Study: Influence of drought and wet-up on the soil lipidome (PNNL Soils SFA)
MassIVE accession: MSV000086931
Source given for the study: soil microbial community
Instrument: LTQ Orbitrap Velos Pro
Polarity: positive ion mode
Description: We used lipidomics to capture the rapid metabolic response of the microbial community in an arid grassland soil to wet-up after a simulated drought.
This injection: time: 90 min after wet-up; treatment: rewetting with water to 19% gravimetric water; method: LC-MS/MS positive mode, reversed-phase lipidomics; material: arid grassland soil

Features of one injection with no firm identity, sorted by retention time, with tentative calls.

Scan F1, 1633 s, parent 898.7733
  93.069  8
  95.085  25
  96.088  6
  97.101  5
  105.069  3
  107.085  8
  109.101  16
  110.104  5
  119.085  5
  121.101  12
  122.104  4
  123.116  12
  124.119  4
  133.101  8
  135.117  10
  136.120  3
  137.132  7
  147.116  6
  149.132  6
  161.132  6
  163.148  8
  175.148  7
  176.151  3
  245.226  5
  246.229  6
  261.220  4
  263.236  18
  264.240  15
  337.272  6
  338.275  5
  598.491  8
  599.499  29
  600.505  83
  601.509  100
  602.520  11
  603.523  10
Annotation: Ion formula C57H102NO6+; adduct and structure open. What was isolated is the M+2 isotope of that ion.

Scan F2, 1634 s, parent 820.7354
  521.521  5
  523.530  8
  533.528  8 = C36H69O2+
  535.543  41 = C36H71O2+
  547.537  27
  549.520  100 = C36H69O3+
  561.534  36
  563.589  10
  575.559  3
  802.830  4
  803.792  19
Annotation: Likely formula C51H94O6 ([M+NH4]+, ion C51H98NO6+). (p = 0.75)

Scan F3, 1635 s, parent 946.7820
  269.194  4
  287.198  4
  339.271  12
  599.679  4
  601.582  7
  623.571  7 = C43H75O2+
  625.566  100 = C46H73+
  627.543  10
  647.513  12 = C39H69NO6+•
  911.823  4
  929.094  9
  929.838  42
Annotation: Likely formula C61H100O6 ([M+NH4]+, ion C61H104NO6+). Likely class: Glycerolipids. (p = 0.89)

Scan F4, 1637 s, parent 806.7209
  507.593  8
  509.505  8
  519.567  4
  521.502  28
  522.669  3
  523.555  7
  533.492  23 = C35H65O3+
  535.507  100 = C35H67O3+
  537.540  9
  547.528  38
  549.511  49
  550.592  15 = C37H76NO+
  561.505  18 = C33H69O6+
  563.554  13
  575.604  4
  577.561  3
  589.571  3
  788.838  23
  789.714  18 = C50H95NO5+•
Annotation: Tentative composition C50H96NO6+. (p = 0.81)

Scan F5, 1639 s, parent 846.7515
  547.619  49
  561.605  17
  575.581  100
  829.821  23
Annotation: Ion formula C53H100NO6+; adduct and structure open. This scan alone may not settle the call.

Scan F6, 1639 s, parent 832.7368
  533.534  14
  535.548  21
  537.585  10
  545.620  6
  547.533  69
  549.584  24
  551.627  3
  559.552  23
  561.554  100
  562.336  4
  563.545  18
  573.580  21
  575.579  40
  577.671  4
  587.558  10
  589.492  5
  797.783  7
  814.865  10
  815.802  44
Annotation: Tentative composition C52H98NO6+.

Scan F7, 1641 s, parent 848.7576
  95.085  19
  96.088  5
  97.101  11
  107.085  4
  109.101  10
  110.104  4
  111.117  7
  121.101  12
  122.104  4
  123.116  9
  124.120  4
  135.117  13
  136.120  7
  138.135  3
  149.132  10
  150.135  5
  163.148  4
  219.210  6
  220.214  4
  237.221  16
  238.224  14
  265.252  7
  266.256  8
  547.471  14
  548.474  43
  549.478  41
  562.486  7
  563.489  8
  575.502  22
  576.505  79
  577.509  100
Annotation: Tentative composition C53H100NO6+. What was isolated is the M+2 isotope of that ion.

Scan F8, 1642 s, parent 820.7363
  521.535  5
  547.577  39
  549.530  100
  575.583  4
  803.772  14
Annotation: Tentative composition C51H98NO6+. This scan alone may not settle the call.

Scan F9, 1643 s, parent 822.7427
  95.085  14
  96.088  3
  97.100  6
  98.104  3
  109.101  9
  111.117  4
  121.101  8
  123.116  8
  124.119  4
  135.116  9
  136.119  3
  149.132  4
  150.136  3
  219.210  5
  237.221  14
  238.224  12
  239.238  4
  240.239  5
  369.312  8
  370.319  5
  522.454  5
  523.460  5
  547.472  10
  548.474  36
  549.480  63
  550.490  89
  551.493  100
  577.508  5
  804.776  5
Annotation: Tentative composition C51H98NO6+. What was isolated is the M+2 isotope of that ion.

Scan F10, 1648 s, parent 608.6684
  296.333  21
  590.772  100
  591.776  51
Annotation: Likely inorganic or metal-containing ion. (p = 0.80)

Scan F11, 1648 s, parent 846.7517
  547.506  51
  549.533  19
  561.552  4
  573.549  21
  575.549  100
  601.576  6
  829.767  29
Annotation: Tentative composition C53H100NO6+.

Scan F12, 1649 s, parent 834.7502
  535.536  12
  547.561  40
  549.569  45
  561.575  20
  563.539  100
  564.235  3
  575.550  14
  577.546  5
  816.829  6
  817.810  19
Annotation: Tentative composition C52H100NO6+.

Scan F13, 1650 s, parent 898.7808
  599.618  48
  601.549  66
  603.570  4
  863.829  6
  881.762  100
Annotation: Ion formula C57H104NO6+; adduct and structure open. This scan alone may not settle the call.

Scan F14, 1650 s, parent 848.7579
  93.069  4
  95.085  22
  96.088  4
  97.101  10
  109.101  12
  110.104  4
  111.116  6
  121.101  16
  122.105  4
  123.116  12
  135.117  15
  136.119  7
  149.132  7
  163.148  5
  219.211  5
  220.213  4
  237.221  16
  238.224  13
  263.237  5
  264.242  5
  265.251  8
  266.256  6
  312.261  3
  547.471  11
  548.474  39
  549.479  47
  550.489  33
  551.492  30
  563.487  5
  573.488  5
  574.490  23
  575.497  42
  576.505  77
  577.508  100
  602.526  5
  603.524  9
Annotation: Tentative composition C53H100NO6+. What was isolated is the M+2 isotope of that ion.

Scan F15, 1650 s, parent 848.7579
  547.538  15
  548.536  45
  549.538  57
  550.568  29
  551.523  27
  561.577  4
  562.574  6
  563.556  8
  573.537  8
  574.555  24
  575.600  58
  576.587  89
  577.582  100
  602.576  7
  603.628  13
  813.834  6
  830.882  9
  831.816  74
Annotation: Ion formula C53H100NO6+; adduct and structure open. What was isolated is the M+2 isotope of that ion.
